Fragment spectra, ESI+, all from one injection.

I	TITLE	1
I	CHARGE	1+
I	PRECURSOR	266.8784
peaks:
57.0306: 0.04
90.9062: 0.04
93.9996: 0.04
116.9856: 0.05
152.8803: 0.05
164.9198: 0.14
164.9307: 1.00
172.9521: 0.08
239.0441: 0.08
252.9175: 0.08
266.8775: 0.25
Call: Reads as inorganic or metal-containing ion. Confidence 0.65. RT = 22 s

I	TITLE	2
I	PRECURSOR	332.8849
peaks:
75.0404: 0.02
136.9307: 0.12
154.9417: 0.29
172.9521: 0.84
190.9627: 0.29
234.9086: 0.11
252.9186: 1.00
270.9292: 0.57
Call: Reads as inorganic or metal-containing ion. Confidence 0.80. RT = 24 s

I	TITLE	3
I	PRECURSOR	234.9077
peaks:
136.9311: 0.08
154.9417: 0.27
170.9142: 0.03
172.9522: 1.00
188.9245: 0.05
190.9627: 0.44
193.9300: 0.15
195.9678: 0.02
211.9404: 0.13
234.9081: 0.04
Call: Reads as inorganic or metal-containing ion. Confidence 0.80. RT = 26 s

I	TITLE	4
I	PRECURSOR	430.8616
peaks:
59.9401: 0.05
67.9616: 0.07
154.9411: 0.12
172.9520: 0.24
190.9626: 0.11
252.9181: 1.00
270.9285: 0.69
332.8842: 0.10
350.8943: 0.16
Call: Reads as inorganic or metal-containing ion. Confidence 0.80. RT = 27 s

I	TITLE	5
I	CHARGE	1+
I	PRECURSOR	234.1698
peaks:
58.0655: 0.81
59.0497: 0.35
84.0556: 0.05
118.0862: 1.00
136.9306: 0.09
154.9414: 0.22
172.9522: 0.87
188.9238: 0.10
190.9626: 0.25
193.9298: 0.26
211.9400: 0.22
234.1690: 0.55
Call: C11H24NO4+; most likely C11H23NO4 as [M+H]+. No structure assigned. Confidence 0.87. RT = 34 s.
Peak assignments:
- 234.1690 precursor
- 118.0862 C5H12NO2+
- 59.0497 C3H7O+
- 58.0655 C3H8N+

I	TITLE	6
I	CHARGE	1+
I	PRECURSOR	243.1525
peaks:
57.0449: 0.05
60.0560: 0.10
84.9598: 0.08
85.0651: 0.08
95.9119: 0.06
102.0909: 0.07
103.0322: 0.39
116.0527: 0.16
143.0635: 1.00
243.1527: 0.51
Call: C12H23N2OS+; most likely C12H22N2OS as [M+H]+. No structure assigned. Confidence 0.70. RT = 36 s.
Peak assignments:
- 243.1527 precursor
- 143.0635 C6H11N2S+
- 116.0527 C5H10NS+
- 103.0322 C3H7N2S+
- 102.0909 C5H12NO+
- 85.0651 C5H9O+
- 57.0449 C2H5N2+
Chance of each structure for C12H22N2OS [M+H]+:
- CC1(C)CC(O)CC(C)(C)N1C1=NCCS1 (in silico): 11%
- other: 89%

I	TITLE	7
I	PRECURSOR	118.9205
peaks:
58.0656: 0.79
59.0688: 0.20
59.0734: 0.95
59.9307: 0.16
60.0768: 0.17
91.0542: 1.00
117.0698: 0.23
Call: Formula: undetermined. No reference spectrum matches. RT = 93 s

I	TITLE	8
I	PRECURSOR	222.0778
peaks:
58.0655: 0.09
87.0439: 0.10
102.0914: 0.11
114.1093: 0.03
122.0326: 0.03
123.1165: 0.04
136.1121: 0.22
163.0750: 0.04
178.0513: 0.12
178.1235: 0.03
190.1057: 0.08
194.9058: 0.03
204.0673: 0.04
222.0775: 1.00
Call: Mass differences fit H2O to 204.0673. Small ions: 102.0914 C5H12NO+, 87.0439 C4H7O2+, 58.0655 C3H8N+. Formula: undetermined. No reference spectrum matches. RT = 119 s

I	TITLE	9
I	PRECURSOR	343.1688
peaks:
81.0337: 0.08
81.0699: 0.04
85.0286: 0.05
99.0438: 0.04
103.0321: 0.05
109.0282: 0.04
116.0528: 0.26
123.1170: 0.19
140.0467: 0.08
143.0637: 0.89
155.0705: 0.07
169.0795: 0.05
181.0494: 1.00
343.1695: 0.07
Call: Best ion formula, uncertain: C16H27N2O4S+. This ion alone may not settle the call. Confidence 0.57. RT = 126 s.
Peak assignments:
- 343.1695 precursor
- 181.0494 C9H9O4+
- 169.0795 C8H13N2S+
- 155.0705 C8H11O3+
- 143.0637 C6H11N2S+
- 123.1170 C9H15+
- 116.0528 C5H10NS+
- 103.0321 C3H7N2S+
- 85.0286 C4H5O2+
- 81.0337 C5H5O+

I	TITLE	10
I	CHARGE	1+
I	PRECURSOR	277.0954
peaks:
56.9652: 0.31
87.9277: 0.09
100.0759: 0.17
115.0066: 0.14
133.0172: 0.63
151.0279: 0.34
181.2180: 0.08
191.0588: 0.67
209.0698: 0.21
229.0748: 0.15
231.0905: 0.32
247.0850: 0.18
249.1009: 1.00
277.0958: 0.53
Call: Reads as calcium adduct ion (CaC10H21O6+). Confidence 0.94. RT = 127 s

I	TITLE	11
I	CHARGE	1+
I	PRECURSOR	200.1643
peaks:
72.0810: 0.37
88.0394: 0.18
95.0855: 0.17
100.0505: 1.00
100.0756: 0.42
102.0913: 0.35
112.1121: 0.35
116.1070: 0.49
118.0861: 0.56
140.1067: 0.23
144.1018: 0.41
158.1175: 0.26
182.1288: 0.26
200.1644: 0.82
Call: C11H22NO2+; most likely C11H21NO2 as [M+H]+. No structure assigned. Confidence 0.72. RT = 130 s.
Peak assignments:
- 200.1644 precursor
- 158.1175 C8H16NO2+ (C3H6 lost)
- 144.1018 C7H14NO2+ (C4H8 lost)
- 140.1067 C8H14NO+ (C3H8O lost)
- 118.0861 C5H12NO2+ (C6H10 lost)
- 116.1070 C6H14NO+ (C5H8O lost)
- 112.1121 C7H14N+ (C4H8O2 lost)
- 102.0913 C5H12NO+ (C6H10O lost)
- 100.0756 C5H10NO+
- 95.0855 C7H11+
- 88.0394 C3H6NO2+
- 72.0810 C4H10N+

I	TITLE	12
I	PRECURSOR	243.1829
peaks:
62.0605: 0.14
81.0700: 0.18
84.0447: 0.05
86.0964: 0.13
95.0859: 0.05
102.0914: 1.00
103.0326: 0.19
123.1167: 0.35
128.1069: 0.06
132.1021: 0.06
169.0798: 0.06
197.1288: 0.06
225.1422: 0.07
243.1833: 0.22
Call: Small ions: 132.1021 C6H14NO2+, 128.1069 C7H14NO+, 123.1167 C9H15+, 102.0914 C5H12NO+, 95.0859 C7H11+, 86.0964 C5H12N+, 84.0447 C4H6NO+, 81.0700 C6H9+. Formula: undetermined. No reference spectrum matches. RT = 140 s

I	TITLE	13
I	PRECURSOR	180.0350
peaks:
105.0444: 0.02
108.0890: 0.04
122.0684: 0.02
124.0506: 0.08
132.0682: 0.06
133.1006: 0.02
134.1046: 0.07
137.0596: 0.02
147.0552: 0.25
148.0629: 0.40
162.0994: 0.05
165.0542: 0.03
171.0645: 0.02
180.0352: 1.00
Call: Small ions: 105.0444 C6H5N2+. Formula: undetermined. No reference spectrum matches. RT = 177 s

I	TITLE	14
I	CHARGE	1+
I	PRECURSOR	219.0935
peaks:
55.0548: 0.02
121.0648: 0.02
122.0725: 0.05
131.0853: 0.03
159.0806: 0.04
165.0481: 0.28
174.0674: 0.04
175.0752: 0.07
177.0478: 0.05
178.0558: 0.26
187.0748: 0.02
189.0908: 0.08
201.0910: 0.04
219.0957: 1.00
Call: Small ions: 131.0853 C10H11+. Formula: undetermined. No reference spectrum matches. RT = 199 s

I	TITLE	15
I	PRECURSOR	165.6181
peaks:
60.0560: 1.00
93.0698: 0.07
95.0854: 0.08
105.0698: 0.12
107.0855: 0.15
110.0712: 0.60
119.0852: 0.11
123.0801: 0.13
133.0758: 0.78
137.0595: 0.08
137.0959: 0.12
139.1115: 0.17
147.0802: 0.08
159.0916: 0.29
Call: Formula: undetermined. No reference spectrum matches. RT = 203 s

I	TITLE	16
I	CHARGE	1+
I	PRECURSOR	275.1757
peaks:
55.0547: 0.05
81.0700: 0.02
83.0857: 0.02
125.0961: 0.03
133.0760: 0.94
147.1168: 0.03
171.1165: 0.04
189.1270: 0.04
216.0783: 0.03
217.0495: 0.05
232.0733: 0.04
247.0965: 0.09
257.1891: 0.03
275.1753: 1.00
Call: Best ion formula, uncertain: C16H23N2O2+. Confidence 0.72. RT = 210 s.
Peak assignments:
- 275.1753 precursor
- 189.1270 C13H17O+ (C3H6N2O lost)
- 133.0760 C8H9N2+
- 55.0547 C4H7+

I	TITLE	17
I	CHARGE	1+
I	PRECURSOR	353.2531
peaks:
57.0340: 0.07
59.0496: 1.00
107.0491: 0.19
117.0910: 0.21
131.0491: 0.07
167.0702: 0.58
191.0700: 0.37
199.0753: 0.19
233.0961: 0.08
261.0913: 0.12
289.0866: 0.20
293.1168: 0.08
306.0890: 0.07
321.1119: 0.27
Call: C17H37O7+; most likely C17H36O7 as [M+H]+. No structure assigned. Confidence 0.85. RT = 214 s.
Peak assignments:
- 167.0702 C9H11O3+
- 131.0491 C9H7O+
- 117.0910 C6H13O2+
- 107.0491 C7H7O+
- 59.0496 C3H7O+
- 57.0340 C3H5O+
Chance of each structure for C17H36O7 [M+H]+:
- CC(O)COC(C)COC(C)COC(C)COC(C)COC(C)O: 38%
- other: 62%

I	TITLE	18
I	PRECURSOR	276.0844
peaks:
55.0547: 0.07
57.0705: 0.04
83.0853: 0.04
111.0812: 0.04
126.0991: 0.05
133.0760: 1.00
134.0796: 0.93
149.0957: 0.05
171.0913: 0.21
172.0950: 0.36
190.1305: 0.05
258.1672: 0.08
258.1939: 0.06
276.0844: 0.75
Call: Small ions: 171.0913 C11H11N2+, 133.0760 C8H9N2+, 55.0547 C4H7+. Formula: undetermined. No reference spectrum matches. RT = 221 s

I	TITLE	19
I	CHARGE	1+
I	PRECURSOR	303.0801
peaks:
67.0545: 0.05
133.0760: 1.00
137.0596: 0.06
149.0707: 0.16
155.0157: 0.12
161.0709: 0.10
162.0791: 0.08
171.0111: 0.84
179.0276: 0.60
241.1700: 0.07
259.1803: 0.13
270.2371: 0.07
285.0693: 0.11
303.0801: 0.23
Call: Mass differences fit H2O to 285.0693. Candidate ion formulas, none certain: C15H15N2O3S+ (score 0.85, explains 73%). Top candidate: [M+H]+ of C15H14N2O3S. Assuming C15H15N2O3S+: fragment formulas: 285.0693 C15H13N2O2S+, 179.0276 C8H7N2OS+, 171.0111 C7H7O3S+, 161.0709 C9H9N2O+, 155.0157 C7H7O2S+, 149.0707 C8H9N2O+, 137.0596 C8H9O2+, 133.0760 C8H9N2+, 67.0545 C5H7+. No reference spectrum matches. RT = 223 s

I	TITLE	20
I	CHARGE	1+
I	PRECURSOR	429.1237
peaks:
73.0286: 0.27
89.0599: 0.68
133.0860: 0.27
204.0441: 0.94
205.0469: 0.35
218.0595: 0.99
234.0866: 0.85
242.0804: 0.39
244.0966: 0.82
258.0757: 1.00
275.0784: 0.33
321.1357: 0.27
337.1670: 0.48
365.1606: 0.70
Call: Small ions: 133.0860 C6H13O3+, 89.0599 C4H9O2+, 73.0286 C3H5O2+. Possible markers: 133.0860 (polyethylene glycol unit), 89.0599 (polyethylene glycol unit). Formula: undetermined. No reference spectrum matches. RT = 225 s

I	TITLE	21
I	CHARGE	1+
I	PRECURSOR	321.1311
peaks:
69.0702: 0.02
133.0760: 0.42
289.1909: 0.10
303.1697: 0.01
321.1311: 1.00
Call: Best ion formula, uncertain: C15H22NaO6+. This scan alone may not settle the call. RT = 226 s

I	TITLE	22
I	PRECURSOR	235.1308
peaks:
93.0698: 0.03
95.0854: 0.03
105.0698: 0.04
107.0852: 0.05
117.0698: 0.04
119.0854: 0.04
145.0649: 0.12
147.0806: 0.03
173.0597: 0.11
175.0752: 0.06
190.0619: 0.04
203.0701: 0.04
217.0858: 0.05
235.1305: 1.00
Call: Best ion formula, uncertain: C12H20NaO3+. The call may need more than this one scan. Confidence 0.74. RT = 229 s.
Peak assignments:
- 235.1305 precursor
- 147.0806 C10H11O+ (C2H9NaO2 lost)
- 119.0854 C9H11+
- 117.0698 C9H9+
- 107.0852 C8H11+
- 105.0698 C8H9+
- 95.0854 C7H11+
- 93.0698 C7H9+

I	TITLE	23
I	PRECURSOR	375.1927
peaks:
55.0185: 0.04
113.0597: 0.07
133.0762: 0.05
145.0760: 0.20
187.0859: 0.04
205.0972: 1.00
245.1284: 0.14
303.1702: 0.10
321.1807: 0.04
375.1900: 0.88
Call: Small ions: 145.0760 C9H9N2+, 113.0597 C6H9O2+. Formula: undetermined. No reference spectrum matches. RT = 237 s

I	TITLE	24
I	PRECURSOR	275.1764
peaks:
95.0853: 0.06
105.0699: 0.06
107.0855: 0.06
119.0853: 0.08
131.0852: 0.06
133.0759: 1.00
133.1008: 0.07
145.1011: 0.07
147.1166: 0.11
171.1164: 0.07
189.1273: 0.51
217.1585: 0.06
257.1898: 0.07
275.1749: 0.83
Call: C16H23N2O2+; most likely C16H22N2O2 as [M+H]+. No structure assigned. Confidence 0.71. RT = 238 s.
Peak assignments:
- 275.1749 precursor
- 217.1585 C15H21O+ (CH2N2O lost)
- 189.1273 C13H17O+ (C3H6N2O lost)
- 171.1164 C13H15+
- 147.1166 C11H15+
- 145.1011 C11H13+
- 133.1008 C10H13+
- 133.0759 C8H9N2+
- 131.0852 C10H11+
- 119.0853 C9H11+
- 107.0855 C8H11+
- 105.0699 C8H9+
- 95.0853 C7H11+

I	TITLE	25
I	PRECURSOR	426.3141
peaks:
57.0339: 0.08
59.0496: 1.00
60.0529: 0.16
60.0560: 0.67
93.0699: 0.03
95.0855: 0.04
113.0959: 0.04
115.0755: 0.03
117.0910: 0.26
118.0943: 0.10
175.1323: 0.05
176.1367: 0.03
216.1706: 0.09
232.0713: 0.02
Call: C21H44O8, seen as [M+H]+; assigned to PPG (7), CC(O)COC(C)COC(C)COC(C)COC(C)COC(C)COC(C)CO. Class: Organooxygen compounds. What was isolated is the M+1 isotope of that ion. Confidence 0.92. RT = 253 s

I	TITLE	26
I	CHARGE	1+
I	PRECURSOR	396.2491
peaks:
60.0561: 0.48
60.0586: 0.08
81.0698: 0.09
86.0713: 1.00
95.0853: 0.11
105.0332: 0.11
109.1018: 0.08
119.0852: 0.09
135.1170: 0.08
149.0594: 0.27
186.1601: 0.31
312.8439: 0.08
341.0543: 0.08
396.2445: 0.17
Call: Best ion formula, uncertain: C20H34N3O5+. Confidence 0.63. RT = 271 s.
Peak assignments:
- 396.2445 precursor
- 186.1601 C9H20N3O+
- 149.0594 C9H9O2+
- 135.1170 C10H15+
- 119.0852 C9H11+
- 109.1018 C8H13+
- 105.0332 C7H5O+
- 95.0853 C7H11+
- 86.0713 C3H8N3+
- 81.0698 C6H9+

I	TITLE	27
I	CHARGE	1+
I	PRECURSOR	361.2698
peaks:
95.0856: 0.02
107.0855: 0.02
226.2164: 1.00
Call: Candidate ion formulas, none certain: C18H37N2O5+ (score 0.74, explains 92%). Top candidate: [M+H]+ of C18H36N2O5. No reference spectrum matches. RT = 311 s

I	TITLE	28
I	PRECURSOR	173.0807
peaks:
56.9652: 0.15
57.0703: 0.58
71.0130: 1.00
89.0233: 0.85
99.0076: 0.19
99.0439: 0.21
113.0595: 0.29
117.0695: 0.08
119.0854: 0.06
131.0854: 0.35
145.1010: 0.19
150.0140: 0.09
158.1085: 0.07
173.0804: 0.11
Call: C8H13O4+; most likely C8H12O4 as [M+H]+. No structure assigned. Confidence 0.84. RT = 311 s.
Peak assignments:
- 173.0804 precursor
- 113.0595 C6H9O2+ (C2H4O2 lost)
- 99.0439 C5H7O2+ (C3H6O2 lost)
- 99.0076 C4H3O3+ (C4H10O lost)
- 89.0233 C3H5O3+ (C5H8O lost)
- 71.0130 C3H3O2+
- 57.0703 C4H9+

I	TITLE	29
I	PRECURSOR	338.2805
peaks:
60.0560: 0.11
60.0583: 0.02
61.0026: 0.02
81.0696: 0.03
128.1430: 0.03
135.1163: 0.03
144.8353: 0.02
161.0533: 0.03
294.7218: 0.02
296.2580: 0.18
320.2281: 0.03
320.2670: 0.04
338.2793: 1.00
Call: Best ion formula, uncertain: C19H36N3O2+. Confidence 0.80. RT = 318 s.
Peak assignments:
- 338.2793 precursor
- 296.2580 C18H34NO2+ (CH2N2 lost)
- 135.1163 C10H15+
- 128.1430 C8H18N+
- 81.0696 C6H9+

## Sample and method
Source given for the study: environmental samples
MS platform: Q Exactive
Preparation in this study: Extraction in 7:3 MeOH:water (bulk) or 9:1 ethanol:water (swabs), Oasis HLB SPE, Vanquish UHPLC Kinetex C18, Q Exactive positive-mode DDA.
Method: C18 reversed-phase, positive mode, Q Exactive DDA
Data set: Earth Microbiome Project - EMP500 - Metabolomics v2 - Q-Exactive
